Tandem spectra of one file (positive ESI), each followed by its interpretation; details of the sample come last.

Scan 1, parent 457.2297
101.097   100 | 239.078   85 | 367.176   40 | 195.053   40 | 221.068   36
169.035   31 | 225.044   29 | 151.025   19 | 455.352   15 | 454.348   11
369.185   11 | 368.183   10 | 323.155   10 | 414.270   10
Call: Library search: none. No formula scored well. RT 447 s.

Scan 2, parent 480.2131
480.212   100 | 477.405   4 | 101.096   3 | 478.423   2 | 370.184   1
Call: Best ion formula, uncertain: C26H30N3O6+. RT 450 s.

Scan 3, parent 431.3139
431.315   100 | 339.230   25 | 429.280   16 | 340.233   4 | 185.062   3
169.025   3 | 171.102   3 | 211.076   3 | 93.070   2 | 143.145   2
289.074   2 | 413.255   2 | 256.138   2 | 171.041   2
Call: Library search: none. No formula scored well. RT 419 s.

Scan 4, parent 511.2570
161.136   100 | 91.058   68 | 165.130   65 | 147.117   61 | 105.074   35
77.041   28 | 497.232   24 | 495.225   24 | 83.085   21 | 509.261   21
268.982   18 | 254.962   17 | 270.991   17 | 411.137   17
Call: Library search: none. No formula scored well. RT 467 s.

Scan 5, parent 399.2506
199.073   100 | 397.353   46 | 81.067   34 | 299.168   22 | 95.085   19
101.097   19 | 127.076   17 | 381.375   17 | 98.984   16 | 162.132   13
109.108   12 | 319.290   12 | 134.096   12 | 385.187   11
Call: Tentatively Tri(butoxyethyl)phosphate, CCCCOCCOP(=O)(OCCOCCCC)OCCOCCCC (C18H39O7P, [M+H]+). RT 469 s.

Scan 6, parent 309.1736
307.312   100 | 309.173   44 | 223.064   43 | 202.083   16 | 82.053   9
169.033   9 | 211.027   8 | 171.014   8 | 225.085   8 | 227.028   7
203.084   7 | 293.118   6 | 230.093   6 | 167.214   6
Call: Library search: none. No formula scored well. RT 385 s.

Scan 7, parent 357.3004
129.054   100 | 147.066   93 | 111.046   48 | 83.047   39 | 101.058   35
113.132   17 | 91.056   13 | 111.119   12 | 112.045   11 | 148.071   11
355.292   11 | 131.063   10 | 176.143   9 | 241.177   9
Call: Ion formula C21H41O4+; adduct and structure open. A better scan would help confirm this. RT 417 s.

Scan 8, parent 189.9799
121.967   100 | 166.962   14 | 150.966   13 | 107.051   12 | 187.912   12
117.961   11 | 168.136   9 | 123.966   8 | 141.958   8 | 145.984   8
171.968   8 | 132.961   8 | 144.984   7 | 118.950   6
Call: Reads as inorganic or metal-containing ion. Estimated probability 0.80. RT 416 s.

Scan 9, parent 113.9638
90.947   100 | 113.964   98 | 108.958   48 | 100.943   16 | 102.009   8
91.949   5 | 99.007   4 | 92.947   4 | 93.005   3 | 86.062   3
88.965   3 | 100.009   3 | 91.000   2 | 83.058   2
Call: Reads as inorganic or metal-containing ion. Estimated probability 0.80. RT 393 s.

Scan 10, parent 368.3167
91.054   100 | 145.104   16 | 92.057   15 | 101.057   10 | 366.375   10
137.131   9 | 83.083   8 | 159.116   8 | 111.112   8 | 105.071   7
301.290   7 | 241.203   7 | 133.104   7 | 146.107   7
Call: Best ion formula, uncertain: C22H42NO3+. Estimated probability 0.69. RT 411 s.
Peaks: m/z 91.054 C7H7+; m/z 105.071 C8H9+; m/z 137.131 C10H17+; m/z 159.116 C12H15+

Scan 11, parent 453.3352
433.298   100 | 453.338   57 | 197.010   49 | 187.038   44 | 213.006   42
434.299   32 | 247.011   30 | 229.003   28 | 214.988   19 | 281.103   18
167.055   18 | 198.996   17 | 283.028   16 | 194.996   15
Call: Reads as siloxane background ion. A better scan would help confirm this. Estimated probability 0.93. RT 467 s.

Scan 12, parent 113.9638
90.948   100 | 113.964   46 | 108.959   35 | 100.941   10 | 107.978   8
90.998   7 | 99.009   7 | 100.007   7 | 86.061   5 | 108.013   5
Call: Reads as inorganic or metal-containing ion. Estimated probability 0.80. RT 425 s.

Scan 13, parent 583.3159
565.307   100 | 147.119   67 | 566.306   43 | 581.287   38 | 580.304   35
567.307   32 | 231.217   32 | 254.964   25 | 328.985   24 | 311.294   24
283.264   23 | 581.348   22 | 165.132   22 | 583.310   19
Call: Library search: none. No formula scored well. Mass differences fit H2O to 565.307. RT 481 s.

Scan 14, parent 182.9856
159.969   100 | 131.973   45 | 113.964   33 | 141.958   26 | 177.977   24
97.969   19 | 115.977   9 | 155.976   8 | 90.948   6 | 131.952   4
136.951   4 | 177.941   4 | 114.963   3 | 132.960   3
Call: Reads as inorganic or metal-containing ion. Estimated probability 0.80. RT 414 s.

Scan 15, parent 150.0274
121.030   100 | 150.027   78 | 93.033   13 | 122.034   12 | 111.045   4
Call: Best ion formula, uncertain: C8H5O3+. What was isolated is the M+1 isotope of that ion. RT 441 s.

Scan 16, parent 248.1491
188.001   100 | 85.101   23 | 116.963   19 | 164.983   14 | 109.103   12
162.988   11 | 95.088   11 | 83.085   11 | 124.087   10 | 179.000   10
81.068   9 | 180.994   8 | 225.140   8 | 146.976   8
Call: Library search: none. No formula scored well. RT 397 s.

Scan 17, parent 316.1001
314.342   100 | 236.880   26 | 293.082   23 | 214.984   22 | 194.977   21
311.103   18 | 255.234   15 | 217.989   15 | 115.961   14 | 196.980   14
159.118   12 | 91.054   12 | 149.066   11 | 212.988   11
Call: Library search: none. No formula scored well. RT 406 s.

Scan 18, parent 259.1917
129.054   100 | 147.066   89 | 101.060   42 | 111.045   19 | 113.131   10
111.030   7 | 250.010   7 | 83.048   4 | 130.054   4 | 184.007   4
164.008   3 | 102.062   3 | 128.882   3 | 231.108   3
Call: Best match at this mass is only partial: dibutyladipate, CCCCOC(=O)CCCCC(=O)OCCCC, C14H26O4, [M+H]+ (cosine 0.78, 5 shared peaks). Ranked ion formulas (unconfirmed): C14H27O4+ 0.37. RT 437 s.

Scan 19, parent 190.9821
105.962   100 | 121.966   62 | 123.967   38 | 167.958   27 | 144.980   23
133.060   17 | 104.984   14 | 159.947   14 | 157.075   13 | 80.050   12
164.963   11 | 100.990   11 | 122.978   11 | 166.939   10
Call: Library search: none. No formula scored well. RT 383 s.

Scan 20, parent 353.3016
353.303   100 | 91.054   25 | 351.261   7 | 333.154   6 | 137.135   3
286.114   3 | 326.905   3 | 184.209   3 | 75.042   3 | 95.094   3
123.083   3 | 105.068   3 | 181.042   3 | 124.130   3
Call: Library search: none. No formula scored well. RT 412 s.

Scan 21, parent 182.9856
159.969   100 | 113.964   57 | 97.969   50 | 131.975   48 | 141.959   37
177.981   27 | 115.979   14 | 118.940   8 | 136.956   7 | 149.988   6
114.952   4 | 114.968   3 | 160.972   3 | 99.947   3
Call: Reads as inorganic or metal-containing ion. Estimated probability 0.80. RT 391 s.

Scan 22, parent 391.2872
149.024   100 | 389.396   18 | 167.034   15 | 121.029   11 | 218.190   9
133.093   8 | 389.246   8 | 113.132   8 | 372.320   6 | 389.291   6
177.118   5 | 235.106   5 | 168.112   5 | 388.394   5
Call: Best ion formula, uncertain: C21H43O4S+. RT 474 s.

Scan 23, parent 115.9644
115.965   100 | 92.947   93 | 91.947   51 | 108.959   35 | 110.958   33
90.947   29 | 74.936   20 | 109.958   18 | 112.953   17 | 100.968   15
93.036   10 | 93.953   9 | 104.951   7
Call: Reads as inorganic or metal-containing ion. A better scan would help confirm this. Estimated probability 0.69. RT 419 s.

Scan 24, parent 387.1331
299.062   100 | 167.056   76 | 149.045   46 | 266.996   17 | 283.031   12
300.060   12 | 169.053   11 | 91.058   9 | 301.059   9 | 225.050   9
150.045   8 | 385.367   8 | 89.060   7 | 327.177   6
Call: Reads as siloxane background ion. A better scan would help confirm this. Estimated probability 0.93. RT 390 s.

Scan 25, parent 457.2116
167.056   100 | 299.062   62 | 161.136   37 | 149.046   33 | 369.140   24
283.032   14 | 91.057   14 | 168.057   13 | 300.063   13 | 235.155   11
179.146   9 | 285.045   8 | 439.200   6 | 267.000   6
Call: Reads as siloxane background ion. Estimated probability 0.95. RT 472 s.

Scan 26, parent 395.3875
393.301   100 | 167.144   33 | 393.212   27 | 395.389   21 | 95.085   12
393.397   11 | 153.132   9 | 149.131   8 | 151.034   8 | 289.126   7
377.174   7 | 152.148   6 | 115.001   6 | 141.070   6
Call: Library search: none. No formula scored well. RT 478 s.

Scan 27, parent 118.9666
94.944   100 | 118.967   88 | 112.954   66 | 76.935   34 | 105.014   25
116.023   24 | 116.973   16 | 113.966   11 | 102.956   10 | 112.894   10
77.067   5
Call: Reads as inorganic or metal-containing ion. Estimated probability 0.80. RT 408 s.

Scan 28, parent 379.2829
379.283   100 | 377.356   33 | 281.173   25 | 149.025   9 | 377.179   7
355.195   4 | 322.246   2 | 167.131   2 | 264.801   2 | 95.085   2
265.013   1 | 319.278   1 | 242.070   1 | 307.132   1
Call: Ion formula C21H40NaO4+; adduct and structure open. This ion alone may not settle the call. RT 415 s.

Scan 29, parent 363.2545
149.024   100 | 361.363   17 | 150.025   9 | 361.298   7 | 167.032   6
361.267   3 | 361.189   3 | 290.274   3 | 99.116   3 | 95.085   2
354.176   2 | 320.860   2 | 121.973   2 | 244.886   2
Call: [M+H]+ of C22H34O4; a weak lead is Diheptyl phthalate, CCCCCCCOC(=O)c1ccccc1C(=O)OCCCCCCC or something close to it. Likely class: Benzene and substituted derivatives. Estimated probability 0.55. RT 415 s.
Peaks: m/z 149.024 C8H5O3+
Chance of each structure for C22H34O4 [M+H]+: 10% Diheptyl phthalate, CCCCCCCOC(=O)c1ccccc1C(=O)OCCCCCCC; 4% Diisoheptyl phthalate, CC(C)CCCCOC(=O)c1ccccc1C(=O)OCCCCC(C)C; 86% not listed

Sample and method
Mass spectrometer: maXis
Run type: blank
Title: AMG 500 09202016
Repository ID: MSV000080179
